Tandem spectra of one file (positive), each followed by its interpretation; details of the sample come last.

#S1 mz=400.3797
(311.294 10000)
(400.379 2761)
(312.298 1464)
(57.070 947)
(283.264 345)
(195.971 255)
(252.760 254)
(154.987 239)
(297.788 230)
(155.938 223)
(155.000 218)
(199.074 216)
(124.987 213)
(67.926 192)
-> Ranked ion formulas (unconfirmed): C24H50NO3+ 0.68. The first would be C24H49NO3 as [M+H]+. If C24H50NO3+: peaks explained: 311.294 C20H39O2+, 57.070 C4H9+. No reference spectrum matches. Elutes at 308 s.

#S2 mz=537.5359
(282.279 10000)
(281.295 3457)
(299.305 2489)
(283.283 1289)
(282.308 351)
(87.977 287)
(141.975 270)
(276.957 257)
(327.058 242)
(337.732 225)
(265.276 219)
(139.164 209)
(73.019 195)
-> Tentatively N-[2-(hexadecanoylamino)ethyl]hexadecanamide, CCCCCCCCCCCCCCCC(=O)NCCNC(=O)CCCCCCCCCCCCCCC or a related isomer (C34H68N2O2, [M+H]+). Likely class: Fatty Acyls. Elutes at 325 s.
Chance of each structure for C34H68N2O2 [M+H]+: N-[2-(hexadecanoylamino)ethyl]hexadecanamide, CCCCCCCCCCCCCCCC(=O)NCCNC(=O)CCCCCCCCCCCCCCC, p=0.39; not listed, p=0.61
Peak assignments: 281.295 = C18H37N2+; 282.279 = C18H36NO+; 299.305 = C18H39N2O+

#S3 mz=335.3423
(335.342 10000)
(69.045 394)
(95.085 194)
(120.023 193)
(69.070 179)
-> Tentative composition C22H43N2+. Likely class: Azoles. Elutes at 322 s.
Chance of each structure for C22H43N2 [M]+: 3-(7-hexyltridecan-7-yl)-1H-imidazol-3-ium, CCCCCCC(CCCCCC)(CCCCCC)[n+]1cc[nH]c1, p=0.08; 3-nonadecan-4-yl-1H-imidazol-3-ium, CCCCCCCCCCCCCCCC(CCC)[n+]1cc[nH]c1, p=0.03; not listed, p=0.89
Peak assignments: 69.045 = C3H5N2+; 69.070 = C5H9+; 95.085 = C7H11+; 335.342 = C22H43N2+ (precursor)

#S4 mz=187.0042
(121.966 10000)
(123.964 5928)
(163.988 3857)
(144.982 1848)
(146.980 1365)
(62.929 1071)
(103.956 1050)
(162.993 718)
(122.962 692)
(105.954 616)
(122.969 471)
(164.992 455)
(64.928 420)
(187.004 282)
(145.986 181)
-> Likely inorganic or metal-containing ion. Elutes at 319 s.

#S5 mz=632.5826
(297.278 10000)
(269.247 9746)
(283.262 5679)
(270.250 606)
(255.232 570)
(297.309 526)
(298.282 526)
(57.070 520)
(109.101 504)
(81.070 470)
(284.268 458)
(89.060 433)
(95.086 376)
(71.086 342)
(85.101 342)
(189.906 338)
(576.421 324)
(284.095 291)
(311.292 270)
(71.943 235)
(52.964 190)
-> Likely formula C37H74O6 ([M+NH4]+, ion C37H78NO6+). Elutes at 305 s.
Chance of each structure for C37H74O6 [M+NH4]+: CCCCCCCCCCCCCCCCCCCCCCCCCCCCC(=O)OCCOCCOCCOCCO (in silico), p=0.14; CCCCCCCCCCCCCCCC(=O)OCCOCCOCCOCCOCCCCCCCCCCCCC, p=0.09; not listed, p=0.77
Peak assignments: 57.070 = C4H9+; 81.070 = C6H9+; 109.101 = C8H13+; 255.232 = C16H31O2+; 269.247 = C17H33O2+; 283.262 = C18H35O2+; 297.278 = C19H37O2+

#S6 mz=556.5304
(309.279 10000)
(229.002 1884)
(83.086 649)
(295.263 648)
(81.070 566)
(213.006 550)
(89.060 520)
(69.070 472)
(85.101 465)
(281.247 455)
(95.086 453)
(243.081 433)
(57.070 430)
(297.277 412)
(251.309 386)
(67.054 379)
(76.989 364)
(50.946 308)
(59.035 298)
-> Small ions: 89.060 C4H9O2+, 83.086 C6H11+, 81.070 C6H9+. Ranked ion formulas (unconfirmed): C34H70NO4+ 0.40. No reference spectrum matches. Elutes at 311 s.

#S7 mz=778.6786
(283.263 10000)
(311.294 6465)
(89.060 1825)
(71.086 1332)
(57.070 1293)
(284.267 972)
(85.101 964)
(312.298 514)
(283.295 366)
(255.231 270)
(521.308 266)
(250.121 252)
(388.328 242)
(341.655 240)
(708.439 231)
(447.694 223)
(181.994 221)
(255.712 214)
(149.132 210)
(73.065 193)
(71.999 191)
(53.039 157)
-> Small ions: 89.060 C4H9O2+, 85.101 C6H13+, 71.086 C5H11+, 57.070 C4H9+. Commonly read as 89.060 (polyethylene glycol unit), though other structures fit. Formula: undetermined. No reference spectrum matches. Elutes at 319 s.

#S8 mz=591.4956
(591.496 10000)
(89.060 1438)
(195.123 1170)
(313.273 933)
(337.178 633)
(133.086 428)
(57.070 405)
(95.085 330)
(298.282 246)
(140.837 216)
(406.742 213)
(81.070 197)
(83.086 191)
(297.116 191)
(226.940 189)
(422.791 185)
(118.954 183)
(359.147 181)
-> Small ions: 133.086 C6H13O3+, 95.085 C7H11+, 89.060 C4H9O2+, 83.086 C6H11+, 81.070 C6H9+, 57.070 C4H9+. Commonly read as 133.086 (polyethylene glycol unit), 89.060 (polyethylene glycol unit), though other structures fit. Ranked ion formulas (unconfirmed): C32H67N2O7+ 0.23. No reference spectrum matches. Elutes at 318 s.

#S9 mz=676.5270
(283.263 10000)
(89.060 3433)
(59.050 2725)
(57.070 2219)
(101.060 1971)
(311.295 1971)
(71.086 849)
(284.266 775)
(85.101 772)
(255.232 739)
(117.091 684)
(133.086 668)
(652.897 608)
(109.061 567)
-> Ranked ion formulas (unconfirmed): C37H75NO7P+ 0.89. The first would be C37H74NO7P as [M+H]+. If C37H75NO7P+: peaks explained: 311.295 C20H39O2+, 283.263 C18H35O2+, 255.232 C16H31O2+, 117.091 C6H13O2+, 101.060 C5H9O2+, 85.101 C6H13+, 71.086 C5H11+, 59.050 C3H7O+, 57.070 C4H9+. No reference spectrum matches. Elutes at 320 s.

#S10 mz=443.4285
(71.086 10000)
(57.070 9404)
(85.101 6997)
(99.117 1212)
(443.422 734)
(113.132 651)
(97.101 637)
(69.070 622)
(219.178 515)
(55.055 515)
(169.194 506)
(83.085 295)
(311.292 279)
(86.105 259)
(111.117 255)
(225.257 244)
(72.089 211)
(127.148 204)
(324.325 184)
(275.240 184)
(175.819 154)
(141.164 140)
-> Small ions: 113.132 C8H17+, 99.117 C7H15+, 97.101 C7H13+, 85.101 C6H13+, 71.086 C5H11+, 69.070 C5H9+, 57.070 C4H9+, 55.055 C4H7+. Formula: undetermined. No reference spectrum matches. Elutes at 305 s.

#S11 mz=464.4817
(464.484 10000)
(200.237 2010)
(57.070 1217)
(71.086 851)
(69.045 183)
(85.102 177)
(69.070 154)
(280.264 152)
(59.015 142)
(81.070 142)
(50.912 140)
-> [M+H]+ of C31H61NO; probably N-tridecyloctadec-9-enamide, CCCCCCCCC=CCCCCCCCC(=O)NCCCCCCCCCCCCC or a near isomer. Elutes at 307 s.
Chance of each structure for C31H61NO [M+H]+: N-tridecyloctadec-9-enamide, CCCCCCCCC=CCCCCCCCC(=O)NCCCCCCCCCCCCC, p=0.72; not listed, p=0.28
Peak assignments: 57.070 = C4H9+; 69.070 = C5H9+; 71.086 = C5H11+; 81.070 = C6H9+; 85.102 = C6H13+; 200.237 = C13H30N+; 280.264 = C18H34NO+; 464.484 = C31H62NO+ (precursor)

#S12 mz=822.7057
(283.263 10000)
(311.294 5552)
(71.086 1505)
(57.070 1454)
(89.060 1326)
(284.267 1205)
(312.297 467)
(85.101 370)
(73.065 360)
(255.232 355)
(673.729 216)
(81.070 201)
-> Small ions: 89.060 C4H9O2+, 71.086 C5H11+, 57.070 C4H9+. Formula: undetermined. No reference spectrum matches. Elutes at 313 s.

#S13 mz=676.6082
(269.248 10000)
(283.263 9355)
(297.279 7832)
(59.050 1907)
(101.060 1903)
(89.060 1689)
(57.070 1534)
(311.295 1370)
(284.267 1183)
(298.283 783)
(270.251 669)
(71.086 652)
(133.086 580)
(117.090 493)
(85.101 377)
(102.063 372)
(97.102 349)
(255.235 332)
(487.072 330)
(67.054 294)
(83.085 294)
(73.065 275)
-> Ranked ion formulas (unconfirmed): C39H82NO7+ 0.67. If C39H82NO7+: fragments: 311.295 C20H39O2+, 297.279 C19H37O2+, 283.263 C18H35O2+, 269.248 C17H33O2+, 117.090 C6H13O2+, 101.060 C5H9O2+, 71.086 C5H11+, 59.050 C3H7O+, 57.070 C4H9+. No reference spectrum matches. Elutes at 299 s.

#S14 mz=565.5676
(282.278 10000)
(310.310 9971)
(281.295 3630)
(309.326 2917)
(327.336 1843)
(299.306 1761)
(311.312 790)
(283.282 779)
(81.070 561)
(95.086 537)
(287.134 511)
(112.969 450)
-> Tentatively N-[2-(hexadecanoylamino)ethyl]octadecanamide, CCCCCCCCCCCCCCCCCC(=O)NCCNC(=O)CCCCCCCCCCCCCCC or a related isomer (C36H72N2O2, [M+H]+). Likely class: Fatty Acyls. Elutes at 313 s.
Chance of each structure for C36H72N2O2 [M+H]+: N-[2-(hexadecanoylamino)ethyl]octadecanamide, CCCCCCCCCCCCCCCCCC(=O)NCCNC(=O)CCCCCCCCCCCCCCC, p=0.43; not listed, p=0.57
Peak assignments: 81.070 = C6H9+; 95.086 = C7H11+; 281.295 = C18H37N2+; 282.278 = C18H36NO+; 299.306 = C18H39N2O+; 309.326 = C20H41N2+; 310.310 = C20H40NO+; 327.336 = C20H43N2O+

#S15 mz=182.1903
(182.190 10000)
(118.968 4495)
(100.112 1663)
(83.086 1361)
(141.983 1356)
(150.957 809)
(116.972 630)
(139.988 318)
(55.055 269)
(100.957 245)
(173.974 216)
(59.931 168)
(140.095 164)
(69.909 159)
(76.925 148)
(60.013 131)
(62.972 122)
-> Composition C12H24N+; not identified further. Elutes at 314 s.

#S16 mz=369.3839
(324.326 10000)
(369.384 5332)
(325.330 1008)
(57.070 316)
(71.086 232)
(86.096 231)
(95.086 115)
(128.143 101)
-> Tentatively Stearamidopropyl dimethylamine, CCCCCCCCCCCCCCCCCC(=O)NCCCN(C)C or a related isomer (C23H48N2O, [M+H]+). Likely class: Fatty Acyls. Elutes at 300 s.
Chance of each structure for C23H48N2O [M+H]+: Stearamidopropyl dimethylamine, CCCCCCCCCCCCCCCCCC(=O)NCCCN(C)C, p=0.46; N-[3-(dimethylamino)propyl]-16-methylheptadecanamide, CC(C)CCCCCCCCCCCCCCC(=O)NCCCN(C)C, p=0.03; not listed, p=0.51
Peak assignments: 324.326 = C21H42NO+; 369.384 = C23H49N2O+ (precursor)

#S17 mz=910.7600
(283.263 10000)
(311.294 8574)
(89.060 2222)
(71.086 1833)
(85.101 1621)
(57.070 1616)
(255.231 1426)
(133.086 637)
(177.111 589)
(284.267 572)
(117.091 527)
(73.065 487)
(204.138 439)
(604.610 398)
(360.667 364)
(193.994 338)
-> Small ions: 133.086 C6H13O3+, 89.060 C4H9O2+, 85.101 C6H13+, 71.086 C5H11+, 57.070 C4H9+. Commonly read as 89.060 (polyethylene glycol unit), though other structures fit. Formula: undetermined. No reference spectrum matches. Elutes at 303 s.

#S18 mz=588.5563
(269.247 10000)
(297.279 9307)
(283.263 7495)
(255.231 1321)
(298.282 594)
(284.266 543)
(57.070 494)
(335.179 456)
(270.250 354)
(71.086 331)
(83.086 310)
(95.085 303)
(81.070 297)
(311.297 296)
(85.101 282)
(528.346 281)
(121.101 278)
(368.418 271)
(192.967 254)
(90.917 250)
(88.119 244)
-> A weak lead: MG 32:0;O, C35H70O5, [M+NH4]+. Elutes at 317 s.
Peak assignments: 57.070 = C4H9+; 255.231 = C16H31O2+; 269.247 = C17H33O2+; 283.263 = C18H35O2+; 297.279 = C19H37O2+

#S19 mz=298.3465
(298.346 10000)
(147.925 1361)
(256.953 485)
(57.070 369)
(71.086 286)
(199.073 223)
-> Tentative composition C20H44N+. Elutes at 319 s.

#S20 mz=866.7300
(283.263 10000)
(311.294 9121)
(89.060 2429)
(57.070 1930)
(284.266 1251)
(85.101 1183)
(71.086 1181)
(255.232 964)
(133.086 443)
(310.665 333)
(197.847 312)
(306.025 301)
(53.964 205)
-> Small ions: 89.060 C4H9O2+, 85.101 C6H13+, 71.086 C5H11+, 57.070 C4H9+. Commonly read as 89.060 (polyethylene glycol unit), though other structures fit. Formula: undetermined. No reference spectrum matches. Elutes at 309 s.

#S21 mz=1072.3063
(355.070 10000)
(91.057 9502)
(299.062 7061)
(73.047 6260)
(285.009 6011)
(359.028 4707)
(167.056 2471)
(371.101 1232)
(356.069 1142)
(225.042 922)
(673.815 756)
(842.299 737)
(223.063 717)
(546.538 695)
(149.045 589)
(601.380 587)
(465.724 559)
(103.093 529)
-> Likely siloxane background ion. Elutes at 309 s.

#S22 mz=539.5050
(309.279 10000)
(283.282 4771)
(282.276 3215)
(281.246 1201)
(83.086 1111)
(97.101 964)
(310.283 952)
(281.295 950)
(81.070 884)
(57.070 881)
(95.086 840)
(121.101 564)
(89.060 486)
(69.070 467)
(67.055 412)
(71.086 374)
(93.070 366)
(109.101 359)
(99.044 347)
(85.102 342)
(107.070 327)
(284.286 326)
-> Small ions: 121.101 C9H13+, 97.101 C7H13+, 95.086 C7H11+, 83.086 C6H11+, 81.070 C6H9+, 57.070 C4H9+. Formula: undetermined. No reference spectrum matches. Elutes at 314 s.

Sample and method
Instrument: Q Exactive
Study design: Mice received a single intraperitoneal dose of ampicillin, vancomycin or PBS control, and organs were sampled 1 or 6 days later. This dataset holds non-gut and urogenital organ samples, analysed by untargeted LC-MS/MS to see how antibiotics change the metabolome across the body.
Run type: blank
Project: ABX 3D Mouse Plates 22-28
